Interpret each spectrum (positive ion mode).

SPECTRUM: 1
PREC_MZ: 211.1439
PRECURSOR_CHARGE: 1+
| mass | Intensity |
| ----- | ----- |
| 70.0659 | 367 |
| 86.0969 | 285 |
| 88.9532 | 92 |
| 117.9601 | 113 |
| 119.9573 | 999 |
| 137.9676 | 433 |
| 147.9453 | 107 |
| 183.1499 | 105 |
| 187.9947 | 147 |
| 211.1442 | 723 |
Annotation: Ion C11H19N2O2+, likely [M+H]+ of C11H18N2O2; structure open. Much of the strong signal is not assigned to this ion. Observed at 14.2 min.

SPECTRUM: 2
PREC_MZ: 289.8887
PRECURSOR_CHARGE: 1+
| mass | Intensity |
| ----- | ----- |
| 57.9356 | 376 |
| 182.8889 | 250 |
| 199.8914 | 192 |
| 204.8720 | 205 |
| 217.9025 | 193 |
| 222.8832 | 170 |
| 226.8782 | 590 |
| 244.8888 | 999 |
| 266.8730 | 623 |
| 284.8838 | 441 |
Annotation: Reads as inorganic or metal-containing ion. Estimated probability 0.80. Observed at 14.1 min.

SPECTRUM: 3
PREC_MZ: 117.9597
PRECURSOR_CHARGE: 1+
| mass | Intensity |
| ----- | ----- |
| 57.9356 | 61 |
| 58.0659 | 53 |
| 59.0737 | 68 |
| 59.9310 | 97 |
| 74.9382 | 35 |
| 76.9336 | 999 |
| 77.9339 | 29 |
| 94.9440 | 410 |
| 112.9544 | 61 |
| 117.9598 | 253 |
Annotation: Reads as inorganic or metal-containing ion. Estimated probability 0.80. Observed at 14.0 min.

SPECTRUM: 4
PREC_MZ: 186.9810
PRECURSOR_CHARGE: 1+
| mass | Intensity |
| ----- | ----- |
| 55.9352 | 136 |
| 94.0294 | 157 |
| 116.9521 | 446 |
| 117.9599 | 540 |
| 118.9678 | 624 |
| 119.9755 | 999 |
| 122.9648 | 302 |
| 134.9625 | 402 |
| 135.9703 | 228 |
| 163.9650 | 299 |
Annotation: Reads as inorganic or metal-containing ion. Estimated probability 0.80. Observed at 14.2 min.

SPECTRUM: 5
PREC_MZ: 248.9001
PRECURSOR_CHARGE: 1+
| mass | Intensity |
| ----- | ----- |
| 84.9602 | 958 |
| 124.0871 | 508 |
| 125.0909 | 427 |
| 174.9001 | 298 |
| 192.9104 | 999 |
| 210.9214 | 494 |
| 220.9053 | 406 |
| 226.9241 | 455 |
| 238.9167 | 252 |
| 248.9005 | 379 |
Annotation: Reads as inorganic or metal-containing ion. Estimated probability 0.80. Observed at 14.2 min.

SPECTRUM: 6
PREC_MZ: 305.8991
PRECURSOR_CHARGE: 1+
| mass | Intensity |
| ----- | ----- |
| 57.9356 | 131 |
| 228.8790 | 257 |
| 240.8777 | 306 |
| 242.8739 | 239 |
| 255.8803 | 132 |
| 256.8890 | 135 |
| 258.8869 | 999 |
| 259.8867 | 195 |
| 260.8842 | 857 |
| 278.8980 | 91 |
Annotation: Reads as inorganic or metal-containing ion. Estimated probability 0.80. Observed at 14.1 min.

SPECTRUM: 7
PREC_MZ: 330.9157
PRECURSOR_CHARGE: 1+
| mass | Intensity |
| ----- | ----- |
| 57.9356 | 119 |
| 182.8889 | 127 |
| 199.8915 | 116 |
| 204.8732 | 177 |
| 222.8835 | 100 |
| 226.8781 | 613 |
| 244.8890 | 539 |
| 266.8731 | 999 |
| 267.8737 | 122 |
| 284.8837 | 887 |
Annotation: Reads as inorganic or metal-containing ion. Estimated probability 0.80. Observed at 14.1 min.

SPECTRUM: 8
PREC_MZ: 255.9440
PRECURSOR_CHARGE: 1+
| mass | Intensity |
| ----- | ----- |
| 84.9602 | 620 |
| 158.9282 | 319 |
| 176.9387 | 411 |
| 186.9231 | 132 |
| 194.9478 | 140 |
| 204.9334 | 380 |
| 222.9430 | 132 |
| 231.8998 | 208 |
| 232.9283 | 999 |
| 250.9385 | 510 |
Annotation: Reads as inorganic or metal-containing ion. Estimated probability 0.80. Observed at 14.2 min.

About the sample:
Instrument: Q Exactive
Run type: blank
Method: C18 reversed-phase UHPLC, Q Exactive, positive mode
Study: Lab Serum Samples - No Phree Kit 020520
